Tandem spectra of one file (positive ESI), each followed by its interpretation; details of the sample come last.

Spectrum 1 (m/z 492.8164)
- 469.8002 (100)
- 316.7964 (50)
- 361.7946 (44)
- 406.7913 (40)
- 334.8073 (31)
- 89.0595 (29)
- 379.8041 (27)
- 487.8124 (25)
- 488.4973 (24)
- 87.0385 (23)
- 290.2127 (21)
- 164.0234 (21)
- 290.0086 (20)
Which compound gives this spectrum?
Likely inorganic or metal-containing ion. RT = 254 s Collision energy 35.

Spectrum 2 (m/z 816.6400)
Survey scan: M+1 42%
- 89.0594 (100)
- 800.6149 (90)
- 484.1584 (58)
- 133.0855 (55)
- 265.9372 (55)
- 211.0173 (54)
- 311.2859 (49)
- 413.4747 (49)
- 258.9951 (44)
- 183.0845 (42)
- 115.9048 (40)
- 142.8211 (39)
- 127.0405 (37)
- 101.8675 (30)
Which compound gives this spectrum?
Best ion formula, uncertain: C42H90NO13+. A better scan would help confirm this. RT = 254 s Collision energy 35.

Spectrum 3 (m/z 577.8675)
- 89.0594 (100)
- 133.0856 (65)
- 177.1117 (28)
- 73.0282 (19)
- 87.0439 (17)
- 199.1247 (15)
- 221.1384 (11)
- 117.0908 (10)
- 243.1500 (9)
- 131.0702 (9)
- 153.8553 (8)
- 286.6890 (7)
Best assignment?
Unassigned. The spectrum may be mixed. RT = 256 s Collision energy 35.

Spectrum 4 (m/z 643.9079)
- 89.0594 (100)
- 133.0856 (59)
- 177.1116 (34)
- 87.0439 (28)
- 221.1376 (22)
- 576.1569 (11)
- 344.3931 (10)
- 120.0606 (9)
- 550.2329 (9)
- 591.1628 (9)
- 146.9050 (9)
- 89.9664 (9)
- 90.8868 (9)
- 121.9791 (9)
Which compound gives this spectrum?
No annotation. The spectrum may be mixed. RT = 253 s Collision energy 35.

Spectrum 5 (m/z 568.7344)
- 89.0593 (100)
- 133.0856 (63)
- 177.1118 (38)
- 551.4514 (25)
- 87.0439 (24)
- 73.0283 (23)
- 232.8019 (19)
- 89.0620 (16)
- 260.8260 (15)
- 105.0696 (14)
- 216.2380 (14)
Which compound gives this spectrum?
Unassigned. The spectrum may be mixed. RT = 257 s Collision energy 35.

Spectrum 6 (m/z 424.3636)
- 89.0594 (100)
- 239.1485 (94) C10H23O6+
- 133.0862 (64)
- 216.9143 (43)
- 353.3887 (39)
- 273.0287 (31)
- 390.9648 (30)
- 380.1870 (30)
Best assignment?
[M+NH4]+ of C22H46O6; a weak lead is Laureth-5, CCCCCCCCCCCCOCCOCCOCCOCCOCCO or something close to it. RT = 250 s Collision energy 35.
Ranked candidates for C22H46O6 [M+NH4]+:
  Laureth-5, CCCCCCCCCCCCOCCOCCOCCOCCOCCO 0.51
  something else 0.49

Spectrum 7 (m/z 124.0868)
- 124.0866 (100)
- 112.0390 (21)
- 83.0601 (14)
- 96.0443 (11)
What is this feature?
Composition C6H10N3+; not identified further. A better scan would help confirm this. RT = 252 s Collision energy 35.

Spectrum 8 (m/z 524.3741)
- 89.0595 (100)
- 133.0857 (36)
- 507.4260 (26)
- 73.0282 (21) C3H5O2+
- 210.2693 (16)
- 484.4728 (14)
- 441.9708 (13)
- 350.2543 (13)
- 386.8064 (13)
- 221.1381 (12)
- 87.0048 (12)
- 121.9573 (12)
- 503.2230 (12)
- 140.0505 (12) C10H6N+
Which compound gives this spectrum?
Composition C26H55NO7P+; not identified further. A better scan would help confirm this. The spectrum may be mixed. RT = 252 s Collision energy 35.

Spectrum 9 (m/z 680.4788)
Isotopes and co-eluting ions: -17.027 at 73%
- 663.4527 (100) C42H64O4P+ loss of NH3
- 607.3904 (88) C38H56O4P+ loss of C4H11N
- 495.2661 (84) C30H40O4P+
- 551.3285 (52) C34H48O4P+
- 439.2031 (51) C26H32O4P+
- 383.1416 (40) C22H24O4P+
- 89.0593 (30)
- 87.0438 (28)
- 133.0855 (25)
- 327.0781 (23)
- 177.1115 (15)
- 542.0566 (14)
- 422.9506 (13)
- 646.1862 (13)
- 183.1257 (11)
- 96.9505 (11)
- 108.8578 (11)
- 243.9336 (11)
- 417.7005 (10)
- 288.8092 (10)
Annotation?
Tentatively Tris(2,4-di-tert-butylphenyl)phosphate, CC(C)(C)c1ccc(OP(=O)(Oc2ccc(C(C)(C)C)cc2C(C)(C)C)Oc2ccc(C(C)(C)C)cc2C(C)(C)C)c(C(C)(C)C)c1 (C42H63O4P, [M+NH4]+). RT = 253 s Collision energy 35.
Ranked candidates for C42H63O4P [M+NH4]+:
  Tris(2,4-di-tert-butylphenyl)phosphate, CC(C)(C)c1ccc(OP(=O)(Oc2ccc(C(C)(C)C)cc2C(C)(C)C)Oc2ccc(C(C)(C)C)cc2C(C)(C)C)c(C(C)(C)C)c1 0.68
  tris(3,5-ditert-butylphenyl) phosphate, CC(C)(C)c1cc(OP(=O)(Oc2cc(C(C)(C)C)cc(C(C)(C)C)c2)Oc2cc(C(C)(C)C)cc(C(C)(C)C)c2)cc(C(C)(C)C)c1 0.04
  something else 0.28

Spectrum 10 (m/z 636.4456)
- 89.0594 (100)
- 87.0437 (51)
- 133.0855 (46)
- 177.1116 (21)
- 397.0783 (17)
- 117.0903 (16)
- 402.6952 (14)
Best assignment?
Formula candidates: C36H62NO8+ 0.21. The spectrum may be mixed. RT = 255 s Collision energy 35.

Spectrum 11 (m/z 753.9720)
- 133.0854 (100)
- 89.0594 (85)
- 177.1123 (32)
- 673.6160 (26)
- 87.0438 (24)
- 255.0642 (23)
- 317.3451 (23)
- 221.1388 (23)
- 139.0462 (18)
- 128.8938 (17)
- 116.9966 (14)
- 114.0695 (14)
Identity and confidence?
No confident match or formula. The spectrum may be mixed. RT = 254 s Collision energy 35.

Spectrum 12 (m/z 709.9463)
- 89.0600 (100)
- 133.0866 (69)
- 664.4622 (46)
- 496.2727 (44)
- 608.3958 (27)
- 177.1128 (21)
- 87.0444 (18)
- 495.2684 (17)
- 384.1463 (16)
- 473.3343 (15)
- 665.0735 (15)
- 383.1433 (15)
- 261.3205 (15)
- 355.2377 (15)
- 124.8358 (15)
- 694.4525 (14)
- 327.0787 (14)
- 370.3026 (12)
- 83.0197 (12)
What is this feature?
No confident match or formula. The spectrum may be mixed. RT = 255 s Collision energy 35.

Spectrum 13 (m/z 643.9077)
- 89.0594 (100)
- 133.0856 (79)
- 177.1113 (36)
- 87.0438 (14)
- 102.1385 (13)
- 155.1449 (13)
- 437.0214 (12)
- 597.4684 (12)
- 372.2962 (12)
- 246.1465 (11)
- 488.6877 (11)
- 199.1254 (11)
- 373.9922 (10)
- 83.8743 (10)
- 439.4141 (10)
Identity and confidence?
No confident match or formula. The spectrum may be mixed. RT = 250 s Collision energy 35.

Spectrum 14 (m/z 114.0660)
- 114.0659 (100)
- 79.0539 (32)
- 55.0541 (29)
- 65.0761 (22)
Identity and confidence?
Composition C4H8N3O+; not identified further. A better scan would help confirm this. RT = 252 s Collision energy 35.

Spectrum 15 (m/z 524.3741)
- 89.0594 (100)
- 133.0855 (67)
- 507.4242 (35)
- 177.1119 (25)
- 73.0283 (19) C3H5O2+
- 85.1009 (18) C6H13+
- 218.8928 (14)
- 325.8877 (14)
- 281.1093 (14)
- 392.4448 (14)
- 175.0377 (14) C10H7O3+
- 127.9751 (14)
Which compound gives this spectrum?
Composition C26H55NO7P+; not identified further. A better scan would help confirm this. The spectrum may be mixed. RT = 256 s Collision energy 35.

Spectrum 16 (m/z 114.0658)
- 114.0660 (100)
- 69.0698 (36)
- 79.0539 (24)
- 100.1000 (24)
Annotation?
Composition C4H8N3O+; not identified further. A better scan would help confirm this. RT = 255 s Collision energy 35.

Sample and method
MS platform: Obitrap ID-X Tribrid
Study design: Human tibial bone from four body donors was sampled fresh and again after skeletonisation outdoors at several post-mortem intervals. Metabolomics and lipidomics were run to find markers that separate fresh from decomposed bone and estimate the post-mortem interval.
Sample metadata: run type: blank; method: HILIC, positive ESI, metabolomics
Data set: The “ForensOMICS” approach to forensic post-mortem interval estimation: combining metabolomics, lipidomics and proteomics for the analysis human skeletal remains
